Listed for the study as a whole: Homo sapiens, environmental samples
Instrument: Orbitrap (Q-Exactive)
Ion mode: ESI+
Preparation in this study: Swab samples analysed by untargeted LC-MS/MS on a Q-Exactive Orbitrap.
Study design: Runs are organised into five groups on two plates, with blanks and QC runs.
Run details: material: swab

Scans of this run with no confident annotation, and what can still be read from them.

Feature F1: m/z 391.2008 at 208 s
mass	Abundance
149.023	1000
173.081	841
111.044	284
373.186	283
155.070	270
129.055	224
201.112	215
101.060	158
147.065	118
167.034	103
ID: Fragments with one fitting formula: 129.055 C6H9O3+, 111.044 C6H7O2+, 101.060 C5H9O2+. Ranked ion formulas (unconfirmed): C16H31N4O5S+ 0.08. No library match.

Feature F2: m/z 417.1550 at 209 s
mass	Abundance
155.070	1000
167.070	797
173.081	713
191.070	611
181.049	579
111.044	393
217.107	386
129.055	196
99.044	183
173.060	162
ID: Tentative composition C22H25O8+. A better scan would help confirm this.
Assigned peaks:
- m/z 99.044 C5H7O2+
- m/z 111.044 C6H7O2+
- m/z 129.055 C6H9O3+
- m/z 155.070 C8H11O3+
- m/z 167.070 C9H11O3+
- m/z 173.060 C11H9O2+
- m/z 173.081 C8H13O4+
- m/z 181.049 C9H9O4+
- m/z 191.070 C11H11O3+
- m/z 217.107 C10H17O5+

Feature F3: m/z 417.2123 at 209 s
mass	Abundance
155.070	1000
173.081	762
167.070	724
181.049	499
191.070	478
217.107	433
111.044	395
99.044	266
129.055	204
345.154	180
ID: Tentative composition C20H33O9+. A better scan would help confirm this.
Assigned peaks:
- m/z 99.044 C5H7O2+
- m/z 111.044 C6H7O2+
- m/z 129.055 C6H9O3+
- m/z 155.070 C8H11O3+
- m/z 167.070 C9H11O3+
- m/z 173.081 C8H13O4+
- m/z 181.049 C9H9O4+
- m/z 191.070 C11H11O3+
- m/z 217.107 C10H17O5+
- m/z 345.154 C16H25O8+ (loss of C4H8O)

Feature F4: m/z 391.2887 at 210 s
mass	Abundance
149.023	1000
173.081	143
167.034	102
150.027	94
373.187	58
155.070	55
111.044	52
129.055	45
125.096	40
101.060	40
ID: Fragments with one fitting formula: 111.044 C6H7O2+. Ranked ion formulas (unconfirmed): C21H43O4S+ 0.14. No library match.

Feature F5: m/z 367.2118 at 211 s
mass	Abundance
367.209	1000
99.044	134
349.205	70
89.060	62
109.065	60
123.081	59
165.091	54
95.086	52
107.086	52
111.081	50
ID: Fragments with one fitting formula: 123.081 C8H11O+, 111.081 C7H11O+, 109.065 C7H9O+, 107.086 C8H11+, 99.044 C5H7O2+, 95.086 C7H11+, 89.060 C4H9O2+. Often a marker: 89.060 (polyethylene glycol unit); isomers are possible. No formula scored well. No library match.

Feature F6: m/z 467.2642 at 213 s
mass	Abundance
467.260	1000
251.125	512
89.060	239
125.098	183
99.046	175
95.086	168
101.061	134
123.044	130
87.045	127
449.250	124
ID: Fragments with one fitting formula: 123.044 C7H7O2+, 95.086 C7H11+, 89.060 C4H9O2+, 87.045 C4H7O2+. Often a marker: 89.060 (polyethylene glycol unit); isomers are possible. No formula scored well. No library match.

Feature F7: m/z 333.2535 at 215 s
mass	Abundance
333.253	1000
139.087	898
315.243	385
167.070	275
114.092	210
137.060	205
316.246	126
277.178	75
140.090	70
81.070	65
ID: Tentative composition C20H33N2O2+.
Assigned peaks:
- m/z 81.070 C6H9+
- m/z 114.092 C6H12NO+
- m/z 137.060 C8H9O2+
- m/z 139.087 C7H11N2O+
- m/z 315.243 C20H31N2O+ (loss of H2O)
- m/z 333.253 C20H33N2O2+ precursor

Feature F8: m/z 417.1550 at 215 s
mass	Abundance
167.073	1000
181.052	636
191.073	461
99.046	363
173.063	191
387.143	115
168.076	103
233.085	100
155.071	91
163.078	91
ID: Tentative composition C22H25O8+. A better scan would help confirm this. Much of the strong signal is not assigned to this ion.
